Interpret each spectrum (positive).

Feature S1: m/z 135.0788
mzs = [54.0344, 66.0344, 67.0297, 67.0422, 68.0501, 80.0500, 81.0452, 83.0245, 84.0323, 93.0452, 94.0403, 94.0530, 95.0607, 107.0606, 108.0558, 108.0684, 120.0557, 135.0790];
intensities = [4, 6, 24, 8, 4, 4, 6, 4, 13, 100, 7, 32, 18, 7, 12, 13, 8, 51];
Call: Losses from the precursor: HCN to 108.0684. By mass alone: 120.0557 C6H6N3+, 108.0558 C5H6N3+, 107.0606 C6H7N2+, 95.0607 C5H7N2+, 94.0403 C4H4N3+, 93.0452 C5H5N2+, 81.0452 C4H5N2+, 67.0297 C3H3N2+, 66.0344 C4H4N+. RT = 21.9 min

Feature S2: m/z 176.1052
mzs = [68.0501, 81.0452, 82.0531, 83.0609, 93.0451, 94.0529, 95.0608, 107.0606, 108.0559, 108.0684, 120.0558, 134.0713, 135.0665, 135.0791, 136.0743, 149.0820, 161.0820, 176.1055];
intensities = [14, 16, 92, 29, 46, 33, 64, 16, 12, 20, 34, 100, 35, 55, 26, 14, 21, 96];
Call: By mass alone: 134.0713 C7H8N3+, 120.0558 C6H6N3+, 108.0559 C5H6N3+, 107.0606 C6H7N2+, 83.0609 C4H7N2+, 68.0501 C4H6N+. RT = 21.9 min

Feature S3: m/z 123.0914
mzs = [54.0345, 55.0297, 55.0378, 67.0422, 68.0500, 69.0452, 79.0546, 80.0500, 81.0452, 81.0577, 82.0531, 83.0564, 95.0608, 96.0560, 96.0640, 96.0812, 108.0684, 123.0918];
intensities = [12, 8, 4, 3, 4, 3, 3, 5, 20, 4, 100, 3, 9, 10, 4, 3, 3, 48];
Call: C7H11N2+; most likely C7H10N2 as [M+H]+. No structure assigned. (p = 0.79). RT = 21.9 min.
Candidates for C7H10N2 [M+H]+, with the chance of each: N-prop-2-enyl-1H-pyrrol-2-amine, C=CCNc1ccc[nH]1 13%; N-prop-2-enyl-1H-pyrrol-3-amine, C=CCNc1cc[nH]c1 11%; N-prop-2-enylpyrrol-1-amine, C=CCNn1cccc1 4%; something else 72%
Peaks: 54.0345: C3H4N+ (C4H7N lost); 55.0297: C2H3N2+ (C5H8 lost); 68.0500: C4H6N+ (C3H5N lost); 80.0500: C5H6N+ (C2H5N lost); 81.0452: C4H5N2+ (C3H6 lost); 95.0608: C5H7N2+ (C2H4 lost); 123.0918: C7H11N2+ (precursor)

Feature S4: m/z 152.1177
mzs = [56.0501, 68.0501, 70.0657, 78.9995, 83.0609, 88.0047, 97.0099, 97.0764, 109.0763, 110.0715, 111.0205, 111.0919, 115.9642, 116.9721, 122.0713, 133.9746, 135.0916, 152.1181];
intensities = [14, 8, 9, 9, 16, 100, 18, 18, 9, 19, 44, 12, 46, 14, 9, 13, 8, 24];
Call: Best ion formula, uncertain: C8H14N3+. Much of the strong signal is not assigned to this ion. RT = 22.0 min

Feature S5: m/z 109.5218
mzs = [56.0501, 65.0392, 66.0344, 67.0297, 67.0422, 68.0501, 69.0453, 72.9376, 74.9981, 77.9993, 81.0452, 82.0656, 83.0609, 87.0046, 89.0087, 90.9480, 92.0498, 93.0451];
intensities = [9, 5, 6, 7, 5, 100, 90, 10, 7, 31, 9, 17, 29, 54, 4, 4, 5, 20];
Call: No confident match or formula. RT = 22.0 min

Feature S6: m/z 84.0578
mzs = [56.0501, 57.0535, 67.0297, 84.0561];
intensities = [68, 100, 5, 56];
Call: C3H6N3+; most likely C3H5N3 as [M+H]+. No structure assigned. RT = 22.0 min

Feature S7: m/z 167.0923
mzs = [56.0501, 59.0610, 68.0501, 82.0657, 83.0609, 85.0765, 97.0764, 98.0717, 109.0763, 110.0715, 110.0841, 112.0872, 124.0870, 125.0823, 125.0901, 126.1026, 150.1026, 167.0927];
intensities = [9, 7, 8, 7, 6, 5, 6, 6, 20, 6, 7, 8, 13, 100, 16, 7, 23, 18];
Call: C7H11N4O+; most likely C7H10N4O as [M+H]+. No structure assigned. Class: Organonitrogen compounds. (p = 0.88). RT = 22.0 min.
Candidates for C7H10N4O [M+H]+, with the chance of each: CC(=O)Nc1nc(C)nc(C)n1 (in silico) 9%; CC(=O)Nc1nnc(C)c(C)n1 (in silico) 5%; N-(4-amino-2-methylpyrimidin-5-yl)acetamide, CC(=O)Nc1cnc(C)nc1N 4%; something else 82%
Peaks: 56.0501: C3H6N+ (C4H5N3O lost); 59.0610: C2H7N2+ (C5H4N2O lost); 68.0501: C4H6N+ (C3H5N3O lost); 82.0657: C5H8N+ (C2H3N3O lost); 83.0609: C4H7N2+ (C3H4N2O lost); 85.0765: C4H9N2+ (C3H2N2O lost); 97.0764: C5H9N2+ (C2H2N2O lost); 98.0717: C4H8N3+ (C3H3NO lost); 109.0763: C6H9N2+ (CH2N2O lost); 110.0715: C5H8N3+ (C2H3NO lost); 112.0872: C5H10N3+ (C2HNO lost); 124.0870: C6H10N3+ (HNCO lost); 125.0823: C5H9N4+ (C2H2O lost); 167.0927: C7H11N4O+ (precursor)

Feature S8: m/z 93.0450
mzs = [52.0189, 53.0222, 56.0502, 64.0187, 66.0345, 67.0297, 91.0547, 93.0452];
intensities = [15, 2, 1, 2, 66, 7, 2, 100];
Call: C5H5N2+; most likely C5H4N2 as [M+H]+. No structure assigned. (p = 0.85). RT = 22.0 min.
Peaks: 52.0189: C3H2N+ (C2H3N lost); 66.0345: C4H4N+ (HCN lost); 67.0297: C3H3N2+ (C2H2 lost); 93.0452: C5H5N2+ (precursor)

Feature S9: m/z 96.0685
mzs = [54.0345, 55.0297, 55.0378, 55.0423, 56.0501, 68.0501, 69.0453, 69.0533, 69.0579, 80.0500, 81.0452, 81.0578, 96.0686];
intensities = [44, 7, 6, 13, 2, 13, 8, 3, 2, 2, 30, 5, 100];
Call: By mass alone: 81.0452 C4H5N2+, 69.0453 C3H5N2+, 68.0501 C4H6N+, 56.0501 C3H6N+, 55.0297 C2H3N2+, 54.0345 C3H4N+. RT = 22.0 min

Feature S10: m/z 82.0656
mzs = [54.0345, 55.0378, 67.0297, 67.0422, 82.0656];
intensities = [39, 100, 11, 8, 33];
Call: C5H8N+; most likely C5H7N as [M+H]+. No structure assigned. RT = 22.0 min

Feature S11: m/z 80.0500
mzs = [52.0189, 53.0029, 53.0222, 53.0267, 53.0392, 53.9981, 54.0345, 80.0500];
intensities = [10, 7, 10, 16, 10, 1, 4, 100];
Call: Losses from the precursor: HCN to 53.0392, C2H4 to 52.0189. By mass alone: 54.0345 C3H4N+, 53.0392 C4H5+, 52.0189 C3H2N+. RT = 22.0 min

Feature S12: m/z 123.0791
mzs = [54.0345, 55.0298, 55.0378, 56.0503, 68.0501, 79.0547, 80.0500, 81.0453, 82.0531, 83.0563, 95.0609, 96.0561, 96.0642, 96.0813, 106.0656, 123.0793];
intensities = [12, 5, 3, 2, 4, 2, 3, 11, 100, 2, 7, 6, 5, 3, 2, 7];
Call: By mass alone: 95.0609 C5H7N2+, 81.0453 C4H5N2+, 55.0298 C2H3N2+, 54.0345 C3H4N+. RT = 22.1 min

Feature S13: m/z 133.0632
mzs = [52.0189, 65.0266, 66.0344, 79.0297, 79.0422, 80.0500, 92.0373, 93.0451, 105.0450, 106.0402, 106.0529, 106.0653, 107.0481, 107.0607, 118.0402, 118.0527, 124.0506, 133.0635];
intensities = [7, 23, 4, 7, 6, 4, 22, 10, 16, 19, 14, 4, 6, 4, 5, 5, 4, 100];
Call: Losses from the precursor: HCN to 106.0529. By mass alone: 118.0402 C6H4N3+, 106.0402 C5H4N3+, 105.0450 C6H5N2+, 93.0451 C5H5N2+, 80.0500 C5H6N+, 79.0297 C4H3N2+, 66.0344 C4H4N+. RT = 22.1 min

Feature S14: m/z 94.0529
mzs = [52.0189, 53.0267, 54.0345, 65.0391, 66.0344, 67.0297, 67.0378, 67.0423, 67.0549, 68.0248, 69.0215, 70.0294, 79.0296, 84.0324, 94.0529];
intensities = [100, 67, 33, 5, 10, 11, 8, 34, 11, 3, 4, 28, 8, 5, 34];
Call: Losses from the precursor: HCN to 67.0423. By mass alone: 79.0296 C4H3N2+, 67.0297 C3H3N2+, 66.0344 C4H4N+, 54.0345 C3H4N+, 52.0189 C3H2N+. RT = 22.1 min

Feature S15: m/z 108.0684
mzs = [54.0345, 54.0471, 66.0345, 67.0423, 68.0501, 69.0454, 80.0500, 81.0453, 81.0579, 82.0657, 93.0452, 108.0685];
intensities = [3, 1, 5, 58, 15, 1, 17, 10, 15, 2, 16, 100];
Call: Losses from the precursor: HCN to 81.0579. By mass alone: 93.0452 C5H5N2+, 81.0453 C4H5N2+, 80.0500 C5H6N+, 68.0501 C4H6N+, 66.0345 C4H4N+. RT = 22.1 min

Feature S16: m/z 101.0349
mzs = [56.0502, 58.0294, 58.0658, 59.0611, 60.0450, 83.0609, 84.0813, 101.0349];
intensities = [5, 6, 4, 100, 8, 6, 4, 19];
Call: By mass alone: 58.0294 C2H4NO+. RT = 22.1 min

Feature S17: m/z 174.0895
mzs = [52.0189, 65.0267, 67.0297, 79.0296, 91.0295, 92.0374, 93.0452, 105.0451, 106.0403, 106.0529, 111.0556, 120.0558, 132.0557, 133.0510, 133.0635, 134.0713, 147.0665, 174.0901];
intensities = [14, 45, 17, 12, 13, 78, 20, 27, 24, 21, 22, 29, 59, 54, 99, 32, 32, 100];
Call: By mass alone: 134.0713 C7H8N3+, 132.0557 C7H6N3+, 120.0558 C6H6N3+, 111.0556 C5H7N2O+, 106.0403 C5H4N3+, 105.0451 C6H5N2+, 67.0297 C3H3N2+, 52.0189 C3H2N+. RT = 22.1 min

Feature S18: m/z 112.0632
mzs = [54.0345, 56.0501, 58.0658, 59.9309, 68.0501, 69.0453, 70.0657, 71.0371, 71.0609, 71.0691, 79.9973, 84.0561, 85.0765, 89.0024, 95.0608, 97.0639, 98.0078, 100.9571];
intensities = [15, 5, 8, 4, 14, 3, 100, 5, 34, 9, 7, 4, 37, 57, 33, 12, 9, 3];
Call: By mass alone: 95.0608 C5H7N2+, 71.0609 C3H7N2+, 70.0657 C4H8N+, 68.0501 C4H6N+, 58.0658 C3H8N+, 54.0345 C3H4N+. RT = 22.1 min

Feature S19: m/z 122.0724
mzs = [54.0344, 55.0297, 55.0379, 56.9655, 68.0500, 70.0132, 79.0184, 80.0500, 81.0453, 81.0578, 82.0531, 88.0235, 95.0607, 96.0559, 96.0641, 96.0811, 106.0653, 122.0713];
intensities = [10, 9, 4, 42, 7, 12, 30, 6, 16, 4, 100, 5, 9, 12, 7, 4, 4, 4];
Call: C6H8N3+; most likely C6H7N3 as [M+H]+. No structure assigned. (p = 0.82). RT = 22.1 min.
Peaks: 54.0344: C3H4N+ (C3H4N2 lost); 55.0297: C2H3N2+ (C4H5N lost); 68.0500: C4H6N+ (C2H2N2 lost); 80.0500: C5H6N+ (CH2N2 lost); 81.0453: C4H5N2+ (C2H3N lost); 95.0607: C5H7N2+ (HCN lost); 96.0559: C4H6N3+ (C2H2 lost); 122.0713: C6H8N3+ (precursor)

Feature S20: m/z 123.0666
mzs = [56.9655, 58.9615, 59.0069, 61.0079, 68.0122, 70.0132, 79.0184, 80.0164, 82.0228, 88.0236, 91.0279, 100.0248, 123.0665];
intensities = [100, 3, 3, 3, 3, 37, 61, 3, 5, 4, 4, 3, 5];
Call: Best ion formula, uncertain: C5H7N4+. This scan alone may not settle the call. Much of the strong signal is not assigned to this ion. RT = 22.1 min

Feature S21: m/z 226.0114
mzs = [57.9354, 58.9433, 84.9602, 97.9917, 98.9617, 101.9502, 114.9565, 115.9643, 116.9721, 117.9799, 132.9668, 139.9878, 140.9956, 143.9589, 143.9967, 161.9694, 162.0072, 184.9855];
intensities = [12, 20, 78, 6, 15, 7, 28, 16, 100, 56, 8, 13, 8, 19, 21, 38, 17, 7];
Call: Likely inorganic or metal-containing ion. (p = 0.80). RT = 22.2 min

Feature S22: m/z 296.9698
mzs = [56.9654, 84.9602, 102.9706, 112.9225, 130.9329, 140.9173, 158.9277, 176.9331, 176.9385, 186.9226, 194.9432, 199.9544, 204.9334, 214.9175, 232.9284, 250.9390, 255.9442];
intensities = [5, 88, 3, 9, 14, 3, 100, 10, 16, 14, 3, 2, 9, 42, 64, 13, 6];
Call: Likely inorganic or metal-containing ion. (p = 0.80). RT = 22.2 min

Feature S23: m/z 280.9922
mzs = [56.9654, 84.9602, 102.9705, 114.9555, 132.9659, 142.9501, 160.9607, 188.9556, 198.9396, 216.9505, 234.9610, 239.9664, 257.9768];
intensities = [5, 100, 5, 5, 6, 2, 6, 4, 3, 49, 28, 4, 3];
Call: Likely inorganic or metal-containing ion. (p = 0.80). RT = 22.2 min

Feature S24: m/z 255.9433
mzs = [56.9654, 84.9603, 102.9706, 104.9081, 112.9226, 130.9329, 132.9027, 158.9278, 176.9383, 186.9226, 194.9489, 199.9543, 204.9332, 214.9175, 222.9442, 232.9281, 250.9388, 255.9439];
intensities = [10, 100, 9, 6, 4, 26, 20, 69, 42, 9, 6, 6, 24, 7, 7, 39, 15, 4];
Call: Likely inorganic or metal-containing ion. (p = 0.80). RT = 22.2 min

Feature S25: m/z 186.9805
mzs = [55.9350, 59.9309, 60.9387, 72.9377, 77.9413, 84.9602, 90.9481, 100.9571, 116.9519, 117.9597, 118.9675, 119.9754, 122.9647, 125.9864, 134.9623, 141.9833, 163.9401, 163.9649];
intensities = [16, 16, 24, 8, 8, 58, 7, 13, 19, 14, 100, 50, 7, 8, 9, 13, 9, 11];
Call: Likely inorganic or metal-containing ion. (p = 0.80). RT = 22.2 min

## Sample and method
Organism or sample type: Arabidopsis thaliana
Instrument: Q Exactive
Extract: methanol-water (1:1)
Method: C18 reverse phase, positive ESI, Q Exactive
Time: 6 h after wounding
Treatment: wounding
Material: leaves
Setting: far-red enriched light
Genotype: sulfotransferase 2a mutant
Study: Athaliana WT mutant 0-6h positive mode
Accession: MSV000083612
